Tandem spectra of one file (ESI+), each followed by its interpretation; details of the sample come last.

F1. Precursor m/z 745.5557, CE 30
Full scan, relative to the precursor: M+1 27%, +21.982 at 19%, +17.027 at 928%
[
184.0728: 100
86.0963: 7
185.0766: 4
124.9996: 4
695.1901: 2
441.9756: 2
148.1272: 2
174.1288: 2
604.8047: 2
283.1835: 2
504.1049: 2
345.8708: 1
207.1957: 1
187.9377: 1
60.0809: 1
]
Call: Ion formula probably C41H79NO8P+. RT 1139 s.

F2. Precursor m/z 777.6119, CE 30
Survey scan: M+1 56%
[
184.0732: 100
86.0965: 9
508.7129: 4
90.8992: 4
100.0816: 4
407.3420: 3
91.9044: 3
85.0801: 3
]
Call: C42H86N2O8P+; most likely C42H82NO8P as [M+NH4]+. No structure assigned. Class: Glycerophospholipids. (p = 0.80). RT 1158 s.
Peak formulas, by exact mass: 184.0732: C5H15NO4P+; 86.0965: C5H12N+

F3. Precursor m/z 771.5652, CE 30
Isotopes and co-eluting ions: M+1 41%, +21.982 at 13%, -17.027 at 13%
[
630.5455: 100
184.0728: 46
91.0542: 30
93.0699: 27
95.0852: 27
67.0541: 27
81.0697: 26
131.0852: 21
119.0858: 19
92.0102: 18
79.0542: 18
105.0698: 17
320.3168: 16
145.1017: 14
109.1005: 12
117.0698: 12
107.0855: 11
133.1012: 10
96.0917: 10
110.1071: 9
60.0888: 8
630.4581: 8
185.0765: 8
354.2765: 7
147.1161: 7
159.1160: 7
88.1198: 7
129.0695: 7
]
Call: Neutral losses: C2H8NO4P to 630.5455. By mass alone: 159.1160 C12H15+, 147.1161 C11H15+, 133.1012 C10H13+, 131.0852 C10H11+, 129.0695 C10H9+, 117.0698 C9H9+, 109.1005 C8H13+, 107.0855 C8H11+, 105.0698 C8H9+, 95.0852 C7H11+, 93.0699 C7H9+, 91.0542 C7H7+, 81.0697 C6H9+, 79.0542 C6H7+, 67.0541 C5H7+. Often a marker: 91.0542 (benzyl or tropylium); isomers are possible. RT 1145 s.

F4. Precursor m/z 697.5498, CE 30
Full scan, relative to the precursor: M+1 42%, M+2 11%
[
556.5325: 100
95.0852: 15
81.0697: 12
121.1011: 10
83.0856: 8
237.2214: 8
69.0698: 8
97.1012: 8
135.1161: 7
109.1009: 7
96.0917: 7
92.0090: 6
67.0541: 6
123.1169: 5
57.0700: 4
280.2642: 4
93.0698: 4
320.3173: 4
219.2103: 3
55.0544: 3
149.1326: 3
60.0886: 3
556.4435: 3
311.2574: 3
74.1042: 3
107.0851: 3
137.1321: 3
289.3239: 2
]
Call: By mass alone: 135.1161 C10H15+, 123.1169 C9H15+, 121.1011 C9H13+, 109.1009 C8H13+, 97.1012 C7H13+, 95.0852 C7H11+, 83.0856 C6H11+, 81.0697 C6H9+, 69.0698 C5H9+, 67.0541 C5H7+. Candidate ion formulas, none certain: C43H73N2O5+, score 0.19. RT 1158 s.

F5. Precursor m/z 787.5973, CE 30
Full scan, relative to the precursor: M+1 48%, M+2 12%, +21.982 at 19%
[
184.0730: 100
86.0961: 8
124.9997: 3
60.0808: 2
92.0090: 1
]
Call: C43H84N2O8P+; most likely C43H80NO8P as [M+NH4]+. No structure assigned. This scan alone may not settle the call. (p = 0.70). RT 1107 s.
Peak formulas, by exact mass: 184.0730: C5H15NO4P+; 86.0961: C5H12N+

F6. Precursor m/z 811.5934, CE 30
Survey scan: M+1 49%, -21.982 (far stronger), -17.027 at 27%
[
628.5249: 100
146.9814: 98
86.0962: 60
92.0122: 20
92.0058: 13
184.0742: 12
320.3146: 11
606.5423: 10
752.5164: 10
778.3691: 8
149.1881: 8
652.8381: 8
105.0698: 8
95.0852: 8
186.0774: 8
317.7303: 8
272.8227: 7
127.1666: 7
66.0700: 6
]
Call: Ion formula probably C45H84N2O8P+. Another ion of the same compound would help confirm this. RT 1141 s.

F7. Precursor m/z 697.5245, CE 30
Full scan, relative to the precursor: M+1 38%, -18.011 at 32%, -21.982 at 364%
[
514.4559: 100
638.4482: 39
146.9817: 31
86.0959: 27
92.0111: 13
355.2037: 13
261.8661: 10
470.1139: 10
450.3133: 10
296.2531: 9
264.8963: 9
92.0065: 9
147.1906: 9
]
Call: Ion formula C37H75N2NaO6P+; adduct and structure open. RT 1080 s.

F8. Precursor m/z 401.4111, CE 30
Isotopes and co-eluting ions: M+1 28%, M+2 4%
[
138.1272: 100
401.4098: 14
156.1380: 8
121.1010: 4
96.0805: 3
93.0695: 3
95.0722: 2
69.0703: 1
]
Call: By mass alone: 156.1380 C9H18NO+, 138.1272 C9H16N+. Candidate ion formulas, none certain: C24H53N2O2+, score 0.24. RT 1061 s.

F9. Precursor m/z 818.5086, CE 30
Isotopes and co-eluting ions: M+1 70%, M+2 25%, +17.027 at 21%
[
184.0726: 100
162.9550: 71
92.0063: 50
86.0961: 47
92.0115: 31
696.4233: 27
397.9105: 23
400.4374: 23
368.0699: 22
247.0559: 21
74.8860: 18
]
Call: Probably PC 36:5, C44H78NO8P, as [M+K]+. Another ion of the same compound would help confirm this. (p = 0.84). RT 1117 s.
Peak formulas, by exact mass: 162.9550: C2H5KO4P+; 86.0961: C5H12N+

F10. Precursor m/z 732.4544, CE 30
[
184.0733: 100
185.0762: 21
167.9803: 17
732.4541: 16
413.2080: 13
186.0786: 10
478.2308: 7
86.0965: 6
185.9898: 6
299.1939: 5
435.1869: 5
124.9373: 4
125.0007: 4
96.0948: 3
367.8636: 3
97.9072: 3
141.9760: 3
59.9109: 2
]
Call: By mass alone: 86.0965 C5H12N+. Candidate ion formulas, none certain: C41H63N3NaO7+, score 0.25. The spectrum may be mixed. RT 1111 s.

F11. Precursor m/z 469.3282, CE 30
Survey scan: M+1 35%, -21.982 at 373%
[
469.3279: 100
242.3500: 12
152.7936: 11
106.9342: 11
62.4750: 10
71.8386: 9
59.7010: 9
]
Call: Ion formula probably C28H46NaO4+. Another ion of the same compound would help confirm this. RT 1105 s.

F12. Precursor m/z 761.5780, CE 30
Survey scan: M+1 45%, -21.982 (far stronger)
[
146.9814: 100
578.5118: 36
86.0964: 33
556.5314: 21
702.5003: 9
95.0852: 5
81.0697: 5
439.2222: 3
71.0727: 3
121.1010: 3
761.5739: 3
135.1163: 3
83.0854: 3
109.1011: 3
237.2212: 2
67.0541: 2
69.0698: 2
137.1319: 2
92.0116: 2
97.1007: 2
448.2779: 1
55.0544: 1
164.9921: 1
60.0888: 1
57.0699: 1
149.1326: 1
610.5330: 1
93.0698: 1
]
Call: By mass alone: 95.0852 C7H11+, 86.0964 C5H12N+, 81.0697 C6H9+. Often a marker: 86.0964 (leucine or isoleucine immonium); isomers are possible. RT 1141 s.

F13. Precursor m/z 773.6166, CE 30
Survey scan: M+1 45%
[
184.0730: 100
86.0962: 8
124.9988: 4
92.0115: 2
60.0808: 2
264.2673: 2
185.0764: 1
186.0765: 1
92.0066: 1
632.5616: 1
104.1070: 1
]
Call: Probably SM 38:2;O3, C43H85N2O7P, as [M+H]+. (p = 0.86). RT 1166 s.
Peak formulas, by exact mass: 184.0730: C5H15NO4P+; 86.0962: C5H12N+

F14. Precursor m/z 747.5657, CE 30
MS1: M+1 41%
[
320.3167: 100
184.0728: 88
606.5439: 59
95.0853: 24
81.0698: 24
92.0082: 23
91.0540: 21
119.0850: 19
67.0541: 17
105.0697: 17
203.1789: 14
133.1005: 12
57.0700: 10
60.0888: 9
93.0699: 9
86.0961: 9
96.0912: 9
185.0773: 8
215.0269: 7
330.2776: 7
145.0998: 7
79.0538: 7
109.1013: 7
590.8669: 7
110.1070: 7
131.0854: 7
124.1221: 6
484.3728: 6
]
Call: Neutral losses: C2H8NO4P to 606.5439. By mass alone: 133.1005 C10H13+, 131.0854 C10H11+, 119.0850 C9H11+, 109.1013 C8H13+, 105.0697 C8H9+, 95.0853 C7H11+, 93.0699 C7H9+, 91.0540 C7H7+, 86.0961 C5H12N+, 81.0698 C6H9+, 79.0538 C6H7+, 67.0541 C5H7+, 57.0700 C4H9+. Often a marker: 91.0540 (benzyl or tropylium); isomers are possible. RT 1162 s.

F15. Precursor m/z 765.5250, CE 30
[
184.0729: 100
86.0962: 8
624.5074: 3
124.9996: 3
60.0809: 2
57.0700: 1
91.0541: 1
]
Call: Ion formula C43H75NO8P+; adduct and structure open. Class: Glycerophospholipids. The selected precursor is its M+1 isotope peak. (p = 0.96) The spectrum may be mixed. RT 1154 s.

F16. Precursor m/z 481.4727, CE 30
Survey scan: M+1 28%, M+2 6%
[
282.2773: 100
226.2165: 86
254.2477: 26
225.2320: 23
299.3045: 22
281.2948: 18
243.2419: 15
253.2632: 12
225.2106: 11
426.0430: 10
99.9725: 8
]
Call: C30H61N2O2+; most likely C30H60N2O2 as [M+H]+. No structure assigned. (p = 0.94). RT 1114 s.
Peak formulas, by exact mass: 299.3045: C18H39N2O+; 281.2948: C18H37N2+; 254.2477: C16H32NO+; 253.2632: C16H33N2+; 243.2419: C14H31N2O+; 226.2165: C14H28NO+; 225.2320: C14H29N2+
Possible structures for C30H60N2O2 [M+H]+ (probability): CCCCCCCCCCCCCCCC(=O)NCCNC(=O)CCCCCCCCCCC (in silico) (0.18); other (0.82)

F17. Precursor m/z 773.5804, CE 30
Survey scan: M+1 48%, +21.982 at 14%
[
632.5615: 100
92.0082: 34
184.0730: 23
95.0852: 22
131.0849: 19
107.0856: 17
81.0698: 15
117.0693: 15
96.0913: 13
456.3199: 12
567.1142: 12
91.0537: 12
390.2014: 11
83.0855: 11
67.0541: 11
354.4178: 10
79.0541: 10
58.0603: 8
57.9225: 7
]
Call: Neutral losses: C2H8NO4P to 632.5615. By mass alone: 131.0849 C10H11+, 117.0693 C9H9+, 107.0856 C8H11+, 95.0852 C7H11+, 91.0537 C7H7+, 83.0855 C6H11+, 81.0698 C6H9+, 79.0541 C6H7+, 67.0541 C5H7+. RT 1160 s.

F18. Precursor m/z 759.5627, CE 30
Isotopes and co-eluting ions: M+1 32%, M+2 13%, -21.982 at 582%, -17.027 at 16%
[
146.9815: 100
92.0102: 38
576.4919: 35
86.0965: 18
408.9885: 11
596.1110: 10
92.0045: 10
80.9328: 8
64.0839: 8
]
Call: Ion formula probably C41H80N2O8P+. Another ion of the same compound would help confirm this. Some main peaks are unassigned, so the spectrum may be mixed. RT 1092 s.

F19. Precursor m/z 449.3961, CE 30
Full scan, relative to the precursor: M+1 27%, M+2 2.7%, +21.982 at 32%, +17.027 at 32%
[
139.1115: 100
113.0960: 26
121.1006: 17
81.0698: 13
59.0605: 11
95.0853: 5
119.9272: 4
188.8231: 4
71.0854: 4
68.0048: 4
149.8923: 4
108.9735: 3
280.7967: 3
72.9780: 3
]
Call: By mass alone: 139.1115 C9H15O+, 121.1006 C9H13+, 113.0960 C7H13O+, 95.0853 C7H11+, 81.0698 C6H9+, 59.0605 C2H7N2+. RT 999 s.

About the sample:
Species: Mus musculus
Instrument: Thermo Q Exactive Orbitrap
Run details: treatment: iso-FA 16:0[D7] tracer; material: differentiated adipocytes (cultured cells); dose: 100 uM; strain: 3T3-L1; cobalamin: 500 nM; genotype: Bckdha knockout; time: 96 h
Title: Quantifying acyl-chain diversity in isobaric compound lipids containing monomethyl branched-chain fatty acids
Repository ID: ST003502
